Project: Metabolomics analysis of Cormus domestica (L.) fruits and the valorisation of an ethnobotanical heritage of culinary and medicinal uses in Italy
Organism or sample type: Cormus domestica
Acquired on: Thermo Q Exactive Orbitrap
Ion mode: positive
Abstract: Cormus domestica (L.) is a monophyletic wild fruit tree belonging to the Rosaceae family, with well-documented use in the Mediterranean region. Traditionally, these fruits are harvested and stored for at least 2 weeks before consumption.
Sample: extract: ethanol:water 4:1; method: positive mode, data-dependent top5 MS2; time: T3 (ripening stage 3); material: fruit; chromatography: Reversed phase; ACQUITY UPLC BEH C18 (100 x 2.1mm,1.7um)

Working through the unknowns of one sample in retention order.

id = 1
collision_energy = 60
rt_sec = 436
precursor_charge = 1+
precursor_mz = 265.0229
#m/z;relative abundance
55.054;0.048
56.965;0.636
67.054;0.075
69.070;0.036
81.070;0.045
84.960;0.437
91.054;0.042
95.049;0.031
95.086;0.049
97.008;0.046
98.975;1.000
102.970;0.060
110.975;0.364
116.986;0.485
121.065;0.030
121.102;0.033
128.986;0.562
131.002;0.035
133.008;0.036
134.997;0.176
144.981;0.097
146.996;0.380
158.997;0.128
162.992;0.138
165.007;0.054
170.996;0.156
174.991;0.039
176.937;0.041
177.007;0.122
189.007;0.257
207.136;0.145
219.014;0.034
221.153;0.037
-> Probably not a sample metabolite as such: calcium adduct ion, CaC7H13O8+. The spectrum may be mixed.

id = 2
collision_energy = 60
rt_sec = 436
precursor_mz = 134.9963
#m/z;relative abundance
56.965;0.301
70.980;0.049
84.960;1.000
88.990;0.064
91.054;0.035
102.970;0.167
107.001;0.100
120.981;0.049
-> Probably not a sample metabolite as such: calcium adduct ion, CaC2H7O4+.

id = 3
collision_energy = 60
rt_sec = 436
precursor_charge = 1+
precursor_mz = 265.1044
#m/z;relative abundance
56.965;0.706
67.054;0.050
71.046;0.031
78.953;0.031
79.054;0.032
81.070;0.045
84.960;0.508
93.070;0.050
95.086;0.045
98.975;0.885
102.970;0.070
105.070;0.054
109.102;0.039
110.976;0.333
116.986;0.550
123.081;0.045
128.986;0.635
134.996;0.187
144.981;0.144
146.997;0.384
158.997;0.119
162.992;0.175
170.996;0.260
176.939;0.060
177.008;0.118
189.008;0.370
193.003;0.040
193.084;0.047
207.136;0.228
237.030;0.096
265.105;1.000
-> Low-mass fragments fit 123.081 C8H11O+, 105.070 C8H9+, 95.086 C7H11+, 93.070 C7H9+, 81.070 C6H9+, 67.054 C5H7+. No formula scored well. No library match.

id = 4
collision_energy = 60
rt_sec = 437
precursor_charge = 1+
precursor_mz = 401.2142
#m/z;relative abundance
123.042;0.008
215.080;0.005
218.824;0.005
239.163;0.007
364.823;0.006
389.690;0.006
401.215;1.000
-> Best ion formula, uncertain: C18H34NaO8+. This scan alone may not settle the call.

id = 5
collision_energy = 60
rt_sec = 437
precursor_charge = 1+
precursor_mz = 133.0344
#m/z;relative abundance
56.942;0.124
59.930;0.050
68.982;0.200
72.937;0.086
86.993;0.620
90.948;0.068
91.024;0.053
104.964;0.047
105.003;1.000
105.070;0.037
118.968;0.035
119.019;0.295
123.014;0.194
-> Probably not a sample metabolite as such: magnesium adduct ion, MgC3H9O4+.

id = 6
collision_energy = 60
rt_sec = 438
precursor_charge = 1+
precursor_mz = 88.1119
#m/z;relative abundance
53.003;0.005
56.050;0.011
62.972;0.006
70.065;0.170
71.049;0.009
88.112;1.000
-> The ion is C5H14N+.

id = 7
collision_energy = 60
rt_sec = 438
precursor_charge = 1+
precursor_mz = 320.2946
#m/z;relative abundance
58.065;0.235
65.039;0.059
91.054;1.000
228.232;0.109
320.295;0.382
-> Likely formula C21H38NO ([M]+, ion C21H38NO+).
Structure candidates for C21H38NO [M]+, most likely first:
benzyl-(2-hydroxydodecyl)-dimethylazanium, CCCCCCCCCCC(O)C[N+](C)(C)Cc1ccccc1 0.30
benzyl-(11-hydroxydodecyl)-dimethylazanium, CC(O)CCCCCCCCCC[N+](C)(C)Cc1ccccc1 0.11
benzyl-(12-hydroxydodecyl)-dimethylazanium, C[N+](C)(CCCCCCCCCCCCO)Cc1ccccc1 0.04
benzyl-(7-hydroxydodecyl)-dimethylazanium, CCCCCC(O)CCCCCC[N+](C)(C)Cc1ccccc1 0.04
something else 0.51
Assigned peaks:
320.295 C21H38NO+ (precursor)
228.232 C14H30NO+ (loss of C7H8)
91.054 C7H7+
65.039 C5H5+
58.065 C3H8N+

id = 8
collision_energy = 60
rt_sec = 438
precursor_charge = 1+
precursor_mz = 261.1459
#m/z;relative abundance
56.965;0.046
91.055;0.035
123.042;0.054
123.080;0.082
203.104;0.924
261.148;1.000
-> Best ion formula, uncertain: C14H22NaO3+.
Assigned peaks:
261.148 C14H22NaO3+ (precursor)
203.104 C11H16NaO2+ (loss of C3H6O)
123.080 C8H11O+
123.042 C5H8NaO2+

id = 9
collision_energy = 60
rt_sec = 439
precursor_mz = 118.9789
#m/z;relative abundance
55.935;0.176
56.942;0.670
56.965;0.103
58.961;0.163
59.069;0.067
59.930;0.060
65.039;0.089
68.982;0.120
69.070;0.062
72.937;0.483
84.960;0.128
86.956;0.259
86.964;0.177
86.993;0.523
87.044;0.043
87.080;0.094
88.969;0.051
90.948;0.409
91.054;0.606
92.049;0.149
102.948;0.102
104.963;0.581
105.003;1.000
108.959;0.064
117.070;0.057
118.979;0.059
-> Reads as inorganic or metal-containing ion.

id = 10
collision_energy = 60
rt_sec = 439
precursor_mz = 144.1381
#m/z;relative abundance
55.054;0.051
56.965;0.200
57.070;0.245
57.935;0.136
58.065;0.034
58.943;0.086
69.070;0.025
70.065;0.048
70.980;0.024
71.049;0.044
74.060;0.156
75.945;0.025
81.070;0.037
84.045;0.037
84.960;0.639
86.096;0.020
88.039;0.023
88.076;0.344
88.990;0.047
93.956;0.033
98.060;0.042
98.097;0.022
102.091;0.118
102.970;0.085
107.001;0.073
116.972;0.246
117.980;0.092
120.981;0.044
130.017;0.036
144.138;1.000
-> Likely formula C8H17NO ([M+H]+, ion C8H18NO+). The spectrum may be mixed.

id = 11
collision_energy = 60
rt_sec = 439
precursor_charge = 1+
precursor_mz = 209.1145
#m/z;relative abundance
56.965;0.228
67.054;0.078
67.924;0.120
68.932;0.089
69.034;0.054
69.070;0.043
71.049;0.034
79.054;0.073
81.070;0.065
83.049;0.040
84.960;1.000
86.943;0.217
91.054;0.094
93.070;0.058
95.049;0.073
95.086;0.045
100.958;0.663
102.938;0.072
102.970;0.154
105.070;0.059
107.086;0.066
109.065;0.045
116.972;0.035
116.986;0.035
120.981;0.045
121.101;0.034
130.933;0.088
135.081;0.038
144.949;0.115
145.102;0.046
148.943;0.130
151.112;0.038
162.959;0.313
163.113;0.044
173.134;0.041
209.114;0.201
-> Best ion formula, uncertain: C10H18NaO3+. Some main peaks are unassigned, so the spectrum may be mixed.

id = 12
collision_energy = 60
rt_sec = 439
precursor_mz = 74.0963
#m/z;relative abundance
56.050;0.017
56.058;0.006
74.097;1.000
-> The ion is C4H12N+. This scan alone may not settle the call.

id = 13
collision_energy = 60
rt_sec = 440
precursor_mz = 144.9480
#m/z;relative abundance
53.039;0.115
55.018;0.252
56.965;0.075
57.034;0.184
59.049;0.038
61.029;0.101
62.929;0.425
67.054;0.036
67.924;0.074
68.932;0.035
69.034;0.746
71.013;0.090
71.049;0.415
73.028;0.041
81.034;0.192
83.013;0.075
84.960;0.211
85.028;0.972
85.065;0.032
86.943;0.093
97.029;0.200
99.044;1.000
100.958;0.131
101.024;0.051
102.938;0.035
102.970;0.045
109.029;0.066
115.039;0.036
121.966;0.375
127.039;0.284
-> Reads as inorganic or metal-containing ion. This scan alone may not settle the call. The spectrum may be mixed.

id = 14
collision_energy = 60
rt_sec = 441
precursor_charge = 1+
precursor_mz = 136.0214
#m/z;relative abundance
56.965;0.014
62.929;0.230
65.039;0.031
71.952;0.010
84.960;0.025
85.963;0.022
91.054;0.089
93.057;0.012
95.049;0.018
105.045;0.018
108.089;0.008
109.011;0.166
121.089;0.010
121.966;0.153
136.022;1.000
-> Best ion formula, uncertain: C7H6NS+. The spectrum may be mixed.

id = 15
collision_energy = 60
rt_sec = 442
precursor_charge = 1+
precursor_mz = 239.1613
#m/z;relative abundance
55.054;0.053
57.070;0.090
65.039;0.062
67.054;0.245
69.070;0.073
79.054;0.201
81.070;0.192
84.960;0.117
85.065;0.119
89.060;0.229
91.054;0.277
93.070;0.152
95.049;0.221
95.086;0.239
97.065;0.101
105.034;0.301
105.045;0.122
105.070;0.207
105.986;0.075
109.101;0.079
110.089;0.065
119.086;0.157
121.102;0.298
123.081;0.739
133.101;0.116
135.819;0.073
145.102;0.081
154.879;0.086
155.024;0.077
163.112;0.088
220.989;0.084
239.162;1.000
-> Best ion formula, uncertain: C12H24NaO3+.
Assigned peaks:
239.162 C12H24NaO3+ (precursor)
133.101 C10H13+
123.081 C8H11O+
121.102 C9H13+
119.086 C9H11+
109.101 C8H13+
105.070 C8H9+
97.065 C6H9O+
95.086 C7H11+
95.049 C6H7O+
93.070 C7H9+
91.054 C7H7+
85.065 C5H9O+
81.070 C6H9+
79.054 C6H7+
69.070 C5H9+
67.054 C5H7+
65.039 C5H5+
57.070 C4H9+
55.054 C4H7+

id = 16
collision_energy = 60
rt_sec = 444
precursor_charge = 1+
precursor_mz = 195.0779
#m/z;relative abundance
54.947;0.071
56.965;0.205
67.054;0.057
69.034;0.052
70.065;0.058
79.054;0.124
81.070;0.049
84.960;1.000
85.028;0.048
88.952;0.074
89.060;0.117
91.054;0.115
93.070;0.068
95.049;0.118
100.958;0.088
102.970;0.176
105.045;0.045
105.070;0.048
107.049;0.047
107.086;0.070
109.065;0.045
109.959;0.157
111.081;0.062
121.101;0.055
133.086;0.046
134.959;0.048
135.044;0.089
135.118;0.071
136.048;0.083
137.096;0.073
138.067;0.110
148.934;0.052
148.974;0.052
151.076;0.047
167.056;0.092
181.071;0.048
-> Low-mass fragments fit 111.081 C7H11O+, 107.086 C8H11+, 95.049 C6H7O+, 93.070 C7H9+, 91.054 C7H7+, 89.060 C4H9O2+, 79.054 C6H7+, 70.065 C4H8N+, 69.034 C4H5O+, 67.054 C5H7+. No formula scored well. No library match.
